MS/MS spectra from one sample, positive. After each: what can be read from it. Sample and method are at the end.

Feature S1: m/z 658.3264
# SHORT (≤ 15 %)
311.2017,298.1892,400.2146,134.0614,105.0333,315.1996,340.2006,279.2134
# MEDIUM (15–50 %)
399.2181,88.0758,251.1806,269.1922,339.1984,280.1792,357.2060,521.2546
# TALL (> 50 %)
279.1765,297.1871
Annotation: Tentative composition C35H48NO11+. Eluted at 533 s.
Peaks: 521.2546 C31H37O7+ | 357.2060 C22H29O4+ | 311.2017 C21H27O2+ | 269.1922 C19H25O+ | 251.1806 C19H23+ | 105.0333 C7H5O+

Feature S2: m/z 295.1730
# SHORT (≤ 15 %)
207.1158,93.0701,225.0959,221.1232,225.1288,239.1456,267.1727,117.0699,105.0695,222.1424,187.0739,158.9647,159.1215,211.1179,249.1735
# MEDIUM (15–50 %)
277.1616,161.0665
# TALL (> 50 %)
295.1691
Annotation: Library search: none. No formula scored well. Mass differences fit H2O to 277.1616. Eluted at 533 s.

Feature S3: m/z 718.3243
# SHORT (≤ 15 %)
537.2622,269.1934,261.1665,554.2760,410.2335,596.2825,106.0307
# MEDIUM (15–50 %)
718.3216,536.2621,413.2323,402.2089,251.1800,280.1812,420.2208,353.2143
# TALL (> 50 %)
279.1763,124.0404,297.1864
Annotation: Likely formula C40H47NO11 ([M+H]+, ion C40H48NO11+). Eluted at 535 s.
Peaks: 718.3216 precursor | 596.2825 C33H42NO9+ | 554.2760 C31H40NO8+ | 413.2323 C25H33O5+ | 297.1864 C20H25O2+ | 279.1763 C20H23O+ | 261.1665 C13H25O5+ | 251.1800 C19H23+ | 124.0404 C6H6NO2+

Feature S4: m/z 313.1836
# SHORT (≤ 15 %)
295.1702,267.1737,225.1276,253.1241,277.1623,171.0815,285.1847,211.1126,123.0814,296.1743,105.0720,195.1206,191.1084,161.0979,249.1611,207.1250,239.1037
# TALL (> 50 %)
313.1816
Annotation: Tentative composition C20H25O3+. A better scan would help confirm this. Eluted at 536 s.
Peaks: 313.1816 precursor | 295.1702 C20H23O2+ (loss of H2O) | 285.1847 C19H25O2+ (loss of CO) | 267.1737 C19H23O+ (loss of CH2O2) | 253.1241 C17H17O2+ (loss of C3H8O) | 249.1611 C19H21+ (loss of CH2O2 + H2O) | 239.1037 C16H15O2+ (loss of C4H10O) | 225.1276 C16H17O+ (loss of C4H8O2) | 211.1126 C15H15O+ | 191.1084 C12H15O2+ | 171.0815 C12H11O+ | 123.0814 C8H11O+

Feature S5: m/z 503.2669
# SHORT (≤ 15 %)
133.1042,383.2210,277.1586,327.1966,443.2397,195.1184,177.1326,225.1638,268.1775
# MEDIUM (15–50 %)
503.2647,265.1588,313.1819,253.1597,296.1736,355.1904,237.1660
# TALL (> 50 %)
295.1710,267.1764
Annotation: Ion formula C28H39O8+; adduct and structure open. A better scan would help confirm this. Eluted at 550 s.
Peaks: 503.2647 precursor | 443.2397 C26H35O6+ (loss of C2H4O2) | 383.2210 C24H31O4+ | 355.1904 C22H27O4+ | 327.1966 C21H27O3+ | 277.1586 C20H21O+ | 267.1764 C19H23O+ | 265.1588 C19H21O+ | 253.1597 C18H21O+ | 237.1660 C18H21+ | 225.1638 C17H21+ | 195.1184 C15H15+

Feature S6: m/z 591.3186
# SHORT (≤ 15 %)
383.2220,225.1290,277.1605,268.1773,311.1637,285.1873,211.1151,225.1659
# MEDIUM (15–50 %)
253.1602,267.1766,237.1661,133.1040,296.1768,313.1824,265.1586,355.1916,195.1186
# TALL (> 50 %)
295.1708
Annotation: Likely formula C32H46O10 ([M+H]+, ion C32H47O10+). Eluted at 552 s.
Peaks: 383.2220 C24H31O4+ | 311.1637 C20H23O3+ | 295.1708 C20H23O2+ | 285.1873 C19H25O2+ | 277.1605 C20H21O+ | 265.1586 C19H21O+ | 253.1602 C18H21O+ | 237.1661 C18H21+ | 225.1659 C17H21+ | 225.1290 C16H17O+ | 211.1151 C8H19O6+ | 195.1186 C15H15+

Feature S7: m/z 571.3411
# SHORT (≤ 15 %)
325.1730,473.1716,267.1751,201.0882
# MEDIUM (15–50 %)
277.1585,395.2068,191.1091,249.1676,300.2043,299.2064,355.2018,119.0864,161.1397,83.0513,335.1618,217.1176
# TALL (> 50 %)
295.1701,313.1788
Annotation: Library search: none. No formula scored well. By mass alone: 161.1397 C6H17N4O+. Eluted at 555 s.

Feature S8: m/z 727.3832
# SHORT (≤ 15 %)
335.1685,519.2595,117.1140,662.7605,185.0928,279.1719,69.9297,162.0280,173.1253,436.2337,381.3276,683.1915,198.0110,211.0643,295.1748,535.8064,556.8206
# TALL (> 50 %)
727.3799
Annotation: Tentative composition C39H55N2O11+. Another ion of the same compound would help confirm this. Eluted at 557 s.
Peaks: 727.3799 precursor | 436.2337 C23H34NO7+ | 381.3276 C26H41N2+ | 335.1685 C15H27O8+ | 295.1748 C13H27O7+ | 185.0928 C8H13N2O3+

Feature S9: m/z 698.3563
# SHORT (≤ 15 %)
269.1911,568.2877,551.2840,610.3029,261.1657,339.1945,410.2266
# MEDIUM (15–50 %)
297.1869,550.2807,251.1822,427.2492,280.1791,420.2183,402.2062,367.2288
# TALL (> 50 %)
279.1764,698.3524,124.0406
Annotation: Likely formula C38H51NO11 ([M+H]+, ion C38H52NO11+). Eluted at 571 s.
Peaks: 698.3524 precursor | 610.3029 C34H44NO9+ (loss of C4H8O2) | 568.2877 C32H42NO8+ | 550.2807 C32H40NO7+ | 402.2062 C26H28NO3+ | 339.1945 C22H27O3+ | 269.1911 C19H25O+ | 261.1657 C20H21+ | 251.1822 C12H27O5+ | 124.0406 C6H6NO2+

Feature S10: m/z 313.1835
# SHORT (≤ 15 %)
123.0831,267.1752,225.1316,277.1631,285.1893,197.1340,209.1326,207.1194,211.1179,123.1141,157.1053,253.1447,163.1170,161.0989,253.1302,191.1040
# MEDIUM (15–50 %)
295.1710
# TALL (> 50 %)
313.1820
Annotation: Ion formula C20H25O3+; adduct and structure open. A better scan would help confirm this. Eluted at 574 s.

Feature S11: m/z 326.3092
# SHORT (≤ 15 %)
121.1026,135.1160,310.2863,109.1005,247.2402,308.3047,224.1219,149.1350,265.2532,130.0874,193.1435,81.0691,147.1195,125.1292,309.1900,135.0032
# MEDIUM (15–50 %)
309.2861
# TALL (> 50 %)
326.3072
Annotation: Tentative composition C20H40NO2+. A better scan would help confirm this. Eluted at 578 s.

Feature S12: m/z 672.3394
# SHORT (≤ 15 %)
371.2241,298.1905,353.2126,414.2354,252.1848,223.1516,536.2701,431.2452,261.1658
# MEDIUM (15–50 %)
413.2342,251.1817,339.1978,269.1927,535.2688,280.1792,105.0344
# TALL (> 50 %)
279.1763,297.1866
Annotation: Tentative composition C36H50NO11+. Eluted at 579 s.
Peaks: 535.2688 C32H39O7+ | 269.1927 C19H25O+ | 261.1658 C20H21+ | 251.1817 C19H23+ | 223.1516 C10H23O5+ | 105.0344 C7H5O+

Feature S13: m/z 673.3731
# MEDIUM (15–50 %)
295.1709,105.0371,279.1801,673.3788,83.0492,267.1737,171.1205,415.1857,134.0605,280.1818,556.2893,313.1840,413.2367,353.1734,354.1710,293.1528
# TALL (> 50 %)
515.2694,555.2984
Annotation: Tentative composition C36H53N2O10+. Another ion of the same compound would help confirm this. Eluted at 590 s.
Peaks: 556.2893 C31H42NO8+ | 555.2984 C32H43O8+ | 515.2694 C28H39N2O7+ | 415.1857 C22H27N2O6+ | 413.2367 C18H37O10+ | 313.1840 C13H29O8+ | 295.1709 C20H23O2+ | 293.1528 C20H21O2+ | 279.1801 C13H27O6+ | 267.1737 C19H23O+ | 134.0605 C8H8NO+ | 83.0492 C5H7O+

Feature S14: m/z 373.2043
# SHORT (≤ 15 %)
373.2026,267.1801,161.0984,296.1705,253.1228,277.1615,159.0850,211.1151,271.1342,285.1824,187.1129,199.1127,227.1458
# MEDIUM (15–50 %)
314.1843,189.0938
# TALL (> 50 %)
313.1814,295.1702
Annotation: Likely formula C22H28O5 ([M+H]+, ion C22H29O5+). A better scan would help confirm this. Eluted at 598 s.
Peaks: 373.2026 precursor | 313.1814 C20H25O3+ (loss of C2H4O2) | 295.1702 C20H23O2+ (loss of C2H6O3) | 285.1824 C19H25O2+ (loss of C3H4O3) | 271.1342 C17H19O3+ | 253.1228 C17H17O2+ | 199.1127 C14H15O+ | 187.1129 C13H15O+

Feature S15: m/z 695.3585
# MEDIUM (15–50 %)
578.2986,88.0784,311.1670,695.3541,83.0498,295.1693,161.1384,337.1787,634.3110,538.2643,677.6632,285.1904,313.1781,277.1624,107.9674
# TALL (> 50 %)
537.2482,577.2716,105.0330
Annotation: Tentative composition C38H51N2O10+. Another ion of the same compound would help confirm this. Eluted at 599 s.
Peaks: 695.3541 precursor | 578.2986 C30H44NO10+ | 538.2643 C27H40NO10+ | 295.1693 C20H23O2+ | 277.1624 C13H25O6+ | 105.0330 C7H5O+ | 83.0498 C5H7O+

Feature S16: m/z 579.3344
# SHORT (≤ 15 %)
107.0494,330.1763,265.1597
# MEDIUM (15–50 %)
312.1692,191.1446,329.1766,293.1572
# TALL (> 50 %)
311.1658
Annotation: Tentative composition C35H47O7+. Eluted at 604 s.
Peaks: 329.1766 C20H25O4+ | 311.1658 C20H23O3+ | 293.1572 C13H25O7+ | 265.1597 C19H21O+ | 191.1446 C13H19O+ | 107.0494 C7H7O+

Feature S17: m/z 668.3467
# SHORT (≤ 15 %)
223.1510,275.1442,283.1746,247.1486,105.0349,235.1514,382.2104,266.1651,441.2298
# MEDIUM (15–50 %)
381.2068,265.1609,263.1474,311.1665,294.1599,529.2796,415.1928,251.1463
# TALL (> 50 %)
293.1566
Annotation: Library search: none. Ranked ion formulas (unconfirmed): C30H54NO15+ 0.24; C34H54NO10S+ 0.13. Eluted at 615 s.

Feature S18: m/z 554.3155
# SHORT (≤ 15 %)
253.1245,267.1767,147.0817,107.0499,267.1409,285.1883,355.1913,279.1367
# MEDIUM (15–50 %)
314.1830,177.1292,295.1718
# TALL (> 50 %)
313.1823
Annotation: Tentative composition C32H44NO7+. Eluted at 616 s.
Peaks: 355.1913 C22H27O4+ | 279.1367 C19H19O2+ | 267.1409 C11H23O7+ | 253.1245 C17H17O2+ | 147.0817 C10H11O+ | 107.0499 C7H7O+

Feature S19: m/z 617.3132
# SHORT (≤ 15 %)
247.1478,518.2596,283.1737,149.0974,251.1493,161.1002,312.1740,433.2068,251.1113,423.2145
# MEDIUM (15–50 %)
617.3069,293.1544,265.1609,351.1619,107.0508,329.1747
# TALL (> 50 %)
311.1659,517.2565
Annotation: Likely formula C35H46O8 ([M+Na]+, ion C35H46NaO8+). Another ion of the same compound would help confirm this. Eluted at 618 s.
Peaks: 617.3069 precursor | 351.1619 C22H23O4+ | 293.1544 C20H21O2+ | 283.1737 C12H27O7+ | 251.1493 C11H23O6+ | 251.1113 C10H19O7+ | 149.0974 C10H13O+

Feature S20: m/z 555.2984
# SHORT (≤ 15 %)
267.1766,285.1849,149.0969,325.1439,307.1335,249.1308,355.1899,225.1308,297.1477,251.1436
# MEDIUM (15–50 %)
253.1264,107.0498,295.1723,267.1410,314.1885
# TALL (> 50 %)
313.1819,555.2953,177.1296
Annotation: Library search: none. Ranked ion formulas (unconfirmed): C29H47O8S+ 0.18. Eluted at 619 s.

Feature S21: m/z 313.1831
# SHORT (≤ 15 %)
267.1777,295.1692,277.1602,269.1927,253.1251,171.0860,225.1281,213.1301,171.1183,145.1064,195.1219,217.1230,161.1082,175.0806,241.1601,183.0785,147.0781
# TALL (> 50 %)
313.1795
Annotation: Ion formula C20H25O3+; adduct and structure open. A better scan would help confirm this. Eluted at 623 s.

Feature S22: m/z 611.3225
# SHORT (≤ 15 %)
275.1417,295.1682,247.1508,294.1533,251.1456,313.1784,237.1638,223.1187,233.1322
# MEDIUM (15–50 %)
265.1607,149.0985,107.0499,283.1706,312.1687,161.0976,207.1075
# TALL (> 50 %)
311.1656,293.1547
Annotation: Likely formula C35H46O9 ([M+H]+, ion C35H47O9+). Likely class: Prenol lipids. Eluted at 628 s.
Peaks: 313.1784 C20H25O3+ | 311.1656 C20H23O3+ | 295.1682 C20H23O2+ | 293.1547 C20H21O2+ | 283.1706 C19H23O2+ | 275.1417 C20H19O+ | 265.1607 C19H21O+ | 251.1456 C11H23O6+ | 247.1508 C12H23O5+ | 237.1638 C18H21+ | 233.1322 C18H17+ | 223.1187 C9H19O6+ | 161.0976 C11H13O+ | 107.0499 C7H7O+

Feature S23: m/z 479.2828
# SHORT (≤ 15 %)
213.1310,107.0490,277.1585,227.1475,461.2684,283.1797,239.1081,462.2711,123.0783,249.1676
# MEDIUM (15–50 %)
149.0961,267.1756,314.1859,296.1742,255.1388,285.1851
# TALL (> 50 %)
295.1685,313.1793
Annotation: Tentative composition C30H39O5+. Likely class: Prenol lipids. A better scan would help confirm this. Eluted at 644 s.
Peaks: 461.2684 C30H37O4+ (loss of H2O) | 313.1793 C20H25O3+ | 295.1685 C20H23O2+ | 285.1851 C19H25O2+ | 277.1585 C20H21O+ | 267.1756 C19H23O+ | 255.1388 C17H19O2+ | 249.1676 C12H25O5+ | 239.1081 C16H15O2+ | 149.0961 C10H13O+ | 107.0490 C7H7O+

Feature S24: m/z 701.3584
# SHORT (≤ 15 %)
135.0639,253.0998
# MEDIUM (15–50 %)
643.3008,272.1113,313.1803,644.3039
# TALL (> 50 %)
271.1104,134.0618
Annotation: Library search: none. Ranked ion formulas (unconfirmed): C42H48F3N2O4+ 0.84. If right, neutral C42H47F3N2O4, [M+H]+. Under C42H48F3N2O4+: fragments: 643.3008 C40H42F3O4+, 134.0618 C5H9FNO2+. Eluted at 651 s.

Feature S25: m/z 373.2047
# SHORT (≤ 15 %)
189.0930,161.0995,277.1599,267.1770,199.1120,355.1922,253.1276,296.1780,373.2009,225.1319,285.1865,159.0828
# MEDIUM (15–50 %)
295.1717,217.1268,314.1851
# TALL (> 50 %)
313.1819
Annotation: Ion formula C22H29O5+; adduct and structure open. A better scan would help confirm this. Eluted at 654 s.
Peaks: 373.2009 precursor | 355.1922 C22H27O4+ (loss of H2O) | 313.1819 C20H25O3+ (loss of C2H4O2) | 295.1717 C20H23O2+ (loss of C2H6O3) | 285.1865 C19H25O2+ (loss of C3H4O3) | 277.1599 C20H21O+ (loss of C2H8O4) | 199.1120 C14H15O+

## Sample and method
Instrument: Maxis II q-TOF
Preparation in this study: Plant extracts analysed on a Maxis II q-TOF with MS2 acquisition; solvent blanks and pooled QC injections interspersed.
Sample metadata: run type: pooled QC
Dataset: Various plant parts
Repository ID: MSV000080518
